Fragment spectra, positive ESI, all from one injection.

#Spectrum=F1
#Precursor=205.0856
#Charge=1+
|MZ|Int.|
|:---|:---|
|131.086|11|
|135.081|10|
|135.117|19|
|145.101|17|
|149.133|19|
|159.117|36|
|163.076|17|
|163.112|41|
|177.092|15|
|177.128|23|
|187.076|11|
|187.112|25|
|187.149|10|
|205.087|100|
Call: Best ion formula, uncertain: C12H13O3+. This scan alone may not settle the call. RT = 9.1 min

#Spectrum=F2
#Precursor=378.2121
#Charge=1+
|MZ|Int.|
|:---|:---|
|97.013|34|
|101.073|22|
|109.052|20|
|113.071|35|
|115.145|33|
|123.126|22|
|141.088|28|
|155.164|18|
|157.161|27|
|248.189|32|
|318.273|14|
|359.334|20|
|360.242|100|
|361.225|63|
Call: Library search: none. Formula: undetermined. Fragments with one fitting formula: 113.071 C5H9N2O+. RT = 9.3 min

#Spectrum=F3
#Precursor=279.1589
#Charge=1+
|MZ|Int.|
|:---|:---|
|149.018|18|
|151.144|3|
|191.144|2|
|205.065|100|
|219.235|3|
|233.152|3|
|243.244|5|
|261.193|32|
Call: Ion formula C16H23O4+; adduct and structure open. This scan alone may not settle the call. Some main peaks are unassigned, so the spectrum may be mixed. RT = 9.1 min

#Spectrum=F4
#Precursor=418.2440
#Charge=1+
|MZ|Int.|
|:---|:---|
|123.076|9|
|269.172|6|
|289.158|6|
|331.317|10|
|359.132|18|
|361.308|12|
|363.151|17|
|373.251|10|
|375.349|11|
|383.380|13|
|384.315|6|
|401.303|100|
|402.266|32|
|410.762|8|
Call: Best ion formula, uncertain: C20H36NO8+. This scan alone may not settle the call. Some main peaks are unassigned, so the spectrum may be mixed. RT = 9.0 min

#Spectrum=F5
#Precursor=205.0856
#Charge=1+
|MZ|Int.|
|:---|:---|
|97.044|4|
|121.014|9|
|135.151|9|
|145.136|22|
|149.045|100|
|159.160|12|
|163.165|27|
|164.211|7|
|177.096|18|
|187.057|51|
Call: Likely siloxane background ion. RT = 9.1 min

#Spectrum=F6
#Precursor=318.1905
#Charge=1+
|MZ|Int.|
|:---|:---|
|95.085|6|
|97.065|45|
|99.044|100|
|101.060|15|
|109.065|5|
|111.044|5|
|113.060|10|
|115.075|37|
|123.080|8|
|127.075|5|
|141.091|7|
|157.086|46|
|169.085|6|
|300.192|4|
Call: Likely formula C15H24O6 ([M+NH4]+, ion C15H28NO6+). RT = 9.1 min.
Ranked candidates for C15H24O6 [M+NH4]+: CC=COC1C(C2COC(C)(C)O2)OC2OC(C)(C)OC21 0.11; none of these 0.89

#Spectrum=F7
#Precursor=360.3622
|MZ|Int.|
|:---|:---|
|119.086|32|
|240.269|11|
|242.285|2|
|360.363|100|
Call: Tentatively (4-ethylphenyl)methyl-dimethyl-tetradecylazanium, CCCCCCCCCCCCCC[N+](C)(C)Cc1ccc(CC)cc1 or a related isomer (C25H46N, [M]+). Likely class: Benzene and substituted derivatives. RT = 9.0 min.
Ranked candidates for C25H46N [M]+: (4-ethylphenyl)methyl-dimethyl-tetradecylazanium, CCCCCCCCCCCCCC[N+](C)(C)Cc1ccc(CC)cc1 0.62; none of these 0.38

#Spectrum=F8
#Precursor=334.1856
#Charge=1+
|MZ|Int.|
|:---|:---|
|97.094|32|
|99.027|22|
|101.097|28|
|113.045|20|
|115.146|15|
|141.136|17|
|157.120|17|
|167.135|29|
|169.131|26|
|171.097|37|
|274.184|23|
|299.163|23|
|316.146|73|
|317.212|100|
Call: Ion formula C15H28NO7+; adduct and structure open. This scan alone may not settle the call. Some main peaks are unassigned, so the spectrum may be mixed. RT = 9.1 min

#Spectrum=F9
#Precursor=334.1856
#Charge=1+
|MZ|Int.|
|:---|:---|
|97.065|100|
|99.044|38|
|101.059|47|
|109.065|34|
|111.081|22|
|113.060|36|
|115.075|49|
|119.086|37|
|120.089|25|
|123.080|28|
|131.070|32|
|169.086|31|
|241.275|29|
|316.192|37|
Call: Likely formula C15H24O7 ([M+NH4]+, ion C15H28NO7+). This scan alone may not settle the call. RT = 9.1 min

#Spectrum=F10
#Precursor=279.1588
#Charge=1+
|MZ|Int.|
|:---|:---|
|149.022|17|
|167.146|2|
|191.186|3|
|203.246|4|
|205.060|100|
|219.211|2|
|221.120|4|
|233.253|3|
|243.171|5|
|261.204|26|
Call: Ion formula C16H23O4+; adduct and structure open. This scan alone may not settle the call. Some main peaks are unassigned, so the spectrum may be mixed. RT = 9.3 min

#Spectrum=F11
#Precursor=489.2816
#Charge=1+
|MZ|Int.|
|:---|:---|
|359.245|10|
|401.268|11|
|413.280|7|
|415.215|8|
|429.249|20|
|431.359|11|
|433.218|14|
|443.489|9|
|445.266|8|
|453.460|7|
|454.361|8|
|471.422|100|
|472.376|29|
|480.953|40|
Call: Best ion formula, uncertain: C26H42NaO7+. This scan alone may not settle the call. Some main peaks are unassigned, so the spectrum may be mixed. RT = 9.3 min

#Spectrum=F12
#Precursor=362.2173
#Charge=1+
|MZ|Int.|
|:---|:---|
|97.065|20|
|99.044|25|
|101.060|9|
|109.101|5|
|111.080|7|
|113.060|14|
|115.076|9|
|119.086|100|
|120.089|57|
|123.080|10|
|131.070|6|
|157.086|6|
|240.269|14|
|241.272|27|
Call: Best ion formula, uncertain: C17H32NO7+. The call may need more than this one scan. RT = 9.1 min

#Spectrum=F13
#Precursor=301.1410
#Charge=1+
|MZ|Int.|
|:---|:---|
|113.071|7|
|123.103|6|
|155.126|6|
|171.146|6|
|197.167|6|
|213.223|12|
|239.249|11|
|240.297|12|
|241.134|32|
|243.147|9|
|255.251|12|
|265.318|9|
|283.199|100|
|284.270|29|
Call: Ion formula C16H22NaO4+; adduct and structure open. Another ion of the same compound would help confirm this. Some main peaks are unassigned, so the spectrum may be mixed. RT = 9.1 min

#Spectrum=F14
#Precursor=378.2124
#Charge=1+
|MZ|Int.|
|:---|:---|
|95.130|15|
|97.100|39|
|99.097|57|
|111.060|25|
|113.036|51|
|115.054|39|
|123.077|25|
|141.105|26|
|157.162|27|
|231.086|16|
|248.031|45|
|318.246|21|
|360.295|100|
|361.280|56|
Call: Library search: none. Formula: undetermined. Fragments with one fitting formula: 115.054 C9H7+. RT = 9.1 min

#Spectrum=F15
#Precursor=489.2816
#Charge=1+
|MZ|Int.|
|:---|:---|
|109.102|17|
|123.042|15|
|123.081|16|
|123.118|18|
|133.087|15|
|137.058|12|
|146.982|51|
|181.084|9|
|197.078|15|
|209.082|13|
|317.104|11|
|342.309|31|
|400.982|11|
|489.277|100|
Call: Best ion formula, uncertain: C26H42NaO7+. RT = 9.2 min

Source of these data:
Sample origin: Homo sapiens
Mass spectrometer: LTQ Orbitrap Velos
Sample: extract: chloroform/methanol lipid phase (MPLEx); time: 8 h; method: lipidomics LC-MS/MS positive mode, LTQ Orbitrap Velos; material: hepatocarcinoma cell line cells; treatment: mock infection (no virus)
Data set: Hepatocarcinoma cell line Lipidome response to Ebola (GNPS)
Keywords: omics, lipidomics, Ebola
MassIVE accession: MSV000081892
